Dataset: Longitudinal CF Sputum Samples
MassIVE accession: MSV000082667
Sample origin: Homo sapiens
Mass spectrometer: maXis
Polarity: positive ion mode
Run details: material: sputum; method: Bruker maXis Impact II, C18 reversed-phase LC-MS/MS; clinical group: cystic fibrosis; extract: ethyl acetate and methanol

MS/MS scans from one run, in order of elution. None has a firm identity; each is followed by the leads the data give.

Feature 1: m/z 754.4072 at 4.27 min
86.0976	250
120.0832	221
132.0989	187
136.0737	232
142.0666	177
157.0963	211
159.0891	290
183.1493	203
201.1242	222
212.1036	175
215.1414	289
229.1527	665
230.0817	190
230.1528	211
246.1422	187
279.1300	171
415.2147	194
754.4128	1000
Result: Likely formula C36H57N7O9 ([M+Na]+, ion C36H57N7NaO9+). This ion alone may not settle the call. Confidence 0.74.
Peak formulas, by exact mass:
- 157.0963 C7H13N2O2+
- 159.0891 C8H12N2Na+
- 183.1493 C10H19N2O+
- 201.1242 C12H18NaO+
- 230.0817 C13H12NO3+
- 230.1528 C15H20NO+
- 754.4128 C36H57N7NaO9+ (precursor)

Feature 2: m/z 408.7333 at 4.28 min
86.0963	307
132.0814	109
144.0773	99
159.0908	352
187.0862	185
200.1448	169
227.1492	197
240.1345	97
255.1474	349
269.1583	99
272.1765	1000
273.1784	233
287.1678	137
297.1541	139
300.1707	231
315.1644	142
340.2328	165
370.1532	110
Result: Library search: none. No formula scored well. Low-mass fragments fit 159.0908 C10H11N2+, 132.0814 C9H10N+, 86.0963 C5H12N+. Often a marker: 159.0908 (tryptophan immonium), 86.0963 (leucine or isoleucine immonium); isomers are possible.

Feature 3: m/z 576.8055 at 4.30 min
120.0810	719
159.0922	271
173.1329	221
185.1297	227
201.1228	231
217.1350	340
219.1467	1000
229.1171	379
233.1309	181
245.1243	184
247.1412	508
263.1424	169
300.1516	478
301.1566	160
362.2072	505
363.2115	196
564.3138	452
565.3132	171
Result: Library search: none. No formula scored well. Low-mass fragments fit 173.1329 C13H17+, 120.0810 C8H10N+. Often a marker: 120.0810 (phenylalanine immonium); isomers are possible.

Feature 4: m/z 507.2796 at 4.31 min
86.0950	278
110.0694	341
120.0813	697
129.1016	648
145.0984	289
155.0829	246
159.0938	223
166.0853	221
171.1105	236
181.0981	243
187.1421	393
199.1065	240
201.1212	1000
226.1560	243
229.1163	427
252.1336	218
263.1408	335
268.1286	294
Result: Best ion formula, uncertain: C25H39N4O7+. Confidence 0.59.
Peak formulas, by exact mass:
- 120.0813 C8H10N+
- 129.1016 C6H13N2O+
- 166.0853 C9H12NO2+
- 199.1065 C9H15N2O3+
- 229.1163 C10H17N2O4+
- 252.1336 C12H18N3O3+
- 268.1286 C12H18N3O4+

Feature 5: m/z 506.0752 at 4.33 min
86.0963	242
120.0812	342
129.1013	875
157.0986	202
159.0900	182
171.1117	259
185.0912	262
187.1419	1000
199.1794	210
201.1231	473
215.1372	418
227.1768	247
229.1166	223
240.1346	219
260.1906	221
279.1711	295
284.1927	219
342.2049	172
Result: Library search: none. No formula scored well. Low-mass fragments fit 120.0812 C8H10N+, 86.0963 C5H12N+. Often a marker: 120.0812 (phenylalanine immonium), 86.0963 (leucine or isoleucine immonium); isomers are possible.

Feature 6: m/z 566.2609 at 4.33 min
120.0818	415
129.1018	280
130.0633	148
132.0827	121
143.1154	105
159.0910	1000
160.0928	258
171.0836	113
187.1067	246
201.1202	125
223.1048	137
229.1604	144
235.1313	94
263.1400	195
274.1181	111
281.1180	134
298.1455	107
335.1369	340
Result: Likely formula C29H35N5O7 ([M+H]+, ion C29H36N5O7+). A better scan would help confirm this. Confidence 0.75.
Peak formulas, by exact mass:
- 129.1018 C6H13N2O+
- 159.0910 C10H11N2+
- 187.1067 C8H15N2O3+
- 235.1313 C14H19O3+
- 263.1400 C14H19N2O3+
- 274.1181 C14H16N3O3+
- 281.1180 C18H17O3+
- 298.1455 C21H18N2+•
- 335.1369 C20H19N2O3+

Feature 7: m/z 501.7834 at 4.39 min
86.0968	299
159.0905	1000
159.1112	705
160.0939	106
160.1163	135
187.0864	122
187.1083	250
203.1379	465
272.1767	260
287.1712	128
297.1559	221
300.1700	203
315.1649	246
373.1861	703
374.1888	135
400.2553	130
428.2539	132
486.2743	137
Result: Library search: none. No formula scored well. Low-mass fragments fit 159.0905 C10H11N2+, 86.0968 C5H12N+. Often a marker: 159.0905 (tryptophan immonium), 86.0968 (leucine or isoleucine immonium); isomers are possible.

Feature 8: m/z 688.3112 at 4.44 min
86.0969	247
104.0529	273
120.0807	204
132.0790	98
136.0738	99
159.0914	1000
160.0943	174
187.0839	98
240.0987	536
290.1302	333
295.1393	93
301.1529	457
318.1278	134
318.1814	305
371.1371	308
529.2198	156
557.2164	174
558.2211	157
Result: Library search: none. No formula scored well. Low-mass fragments fit 159.0914 C10H11N2+, 120.0807 C8H10N+, 86.0969 C5H12N+. Often a marker: 159.0914 (tryptophan immonium), 120.0807 (phenylalanine immonium), 86.0969 (leucine or isoleucine immonium); isomers are possible.

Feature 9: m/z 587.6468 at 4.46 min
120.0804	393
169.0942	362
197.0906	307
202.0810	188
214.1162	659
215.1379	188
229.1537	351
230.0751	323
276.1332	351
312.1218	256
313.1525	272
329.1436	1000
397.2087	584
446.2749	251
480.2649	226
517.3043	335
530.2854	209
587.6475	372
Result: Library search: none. No formula scored well. Low-mass fragments fit 120.0804 C8H10N+. Often a marker: 120.0804 (phenylalanine immonium); isomers are possible.

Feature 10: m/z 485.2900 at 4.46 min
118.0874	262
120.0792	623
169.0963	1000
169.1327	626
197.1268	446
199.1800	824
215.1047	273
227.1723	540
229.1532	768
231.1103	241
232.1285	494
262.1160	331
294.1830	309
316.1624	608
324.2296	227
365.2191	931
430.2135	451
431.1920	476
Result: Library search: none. No formula scored well.

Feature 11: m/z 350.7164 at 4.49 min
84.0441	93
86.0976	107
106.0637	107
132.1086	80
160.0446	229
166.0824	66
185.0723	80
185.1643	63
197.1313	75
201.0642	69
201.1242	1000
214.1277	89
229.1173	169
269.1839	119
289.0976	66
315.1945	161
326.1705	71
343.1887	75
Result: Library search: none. No formula scored well. Low-mass fragments fit 84.0441 C4H6NO+.

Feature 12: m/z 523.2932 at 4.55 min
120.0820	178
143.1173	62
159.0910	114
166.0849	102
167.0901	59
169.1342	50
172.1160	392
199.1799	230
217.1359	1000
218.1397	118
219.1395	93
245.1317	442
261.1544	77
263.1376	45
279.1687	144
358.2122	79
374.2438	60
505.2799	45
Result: Best ion formula, uncertain: C26H43N4O5S+. Confidence 0.59.
Peak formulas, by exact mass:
- 143.1173 C7H15N2O+
- 159.0910 C10H11N2+
- 166.0849 C9H12NO2+
- 167.0901 C6H15O5+
- 172.1160 C9H18NS+
- 199.1799 C11H23N2O+
- 217.1359 C10H21N2OS+
- 261.1544 C10H21N4O4+
- 263.1376 C14H19N2O3+
- 279.1687 C15H23N2O3+
- 358.2122 C20H28N3O3+
- 505.2799 C26H41N4O4S+ (loss of H2O)

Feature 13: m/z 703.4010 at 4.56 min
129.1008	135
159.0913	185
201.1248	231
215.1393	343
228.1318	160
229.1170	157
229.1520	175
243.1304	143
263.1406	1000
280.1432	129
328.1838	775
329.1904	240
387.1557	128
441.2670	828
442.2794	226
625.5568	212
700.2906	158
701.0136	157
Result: Best ion formula, uncertain: C35H55N6O9+. Confidence 0.53.
Peak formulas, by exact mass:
- 159.0913 C10H11N2+
- 201.1248 C12H15N3+•
- 215.1393 C10H19N2O3+
- 228.1318 C8H16N6O2+•
- 229.1170 C10H17N2O4+
- 243.1304 C6H19N4O6+
- 263.1406 C17H17N3+•
- 280.1432 C17H18N3O+
- 387.1557 C20H23N2O6+

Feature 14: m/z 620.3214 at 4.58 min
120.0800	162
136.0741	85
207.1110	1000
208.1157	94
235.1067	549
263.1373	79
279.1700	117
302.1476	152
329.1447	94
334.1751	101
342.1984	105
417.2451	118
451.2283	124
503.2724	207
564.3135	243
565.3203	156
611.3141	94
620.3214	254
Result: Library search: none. No formula scored well. Low-mass fragments fit 120.0800 C8H10N+. Often a marker: 120.0800 (phenylalanine immonium); isomers are possible.

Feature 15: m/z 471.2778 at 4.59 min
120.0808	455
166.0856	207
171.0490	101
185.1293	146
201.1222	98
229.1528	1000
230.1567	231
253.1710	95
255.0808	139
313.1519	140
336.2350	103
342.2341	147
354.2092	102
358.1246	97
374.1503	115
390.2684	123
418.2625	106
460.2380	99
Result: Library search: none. No formula scored well. Mass differences fit C5H7NO3 to 342.2341. Low-mass fragments fit 120.0808 C8H10N+. Often a marker: 120.0808 (phenylalanine immonium); isomers are possible.
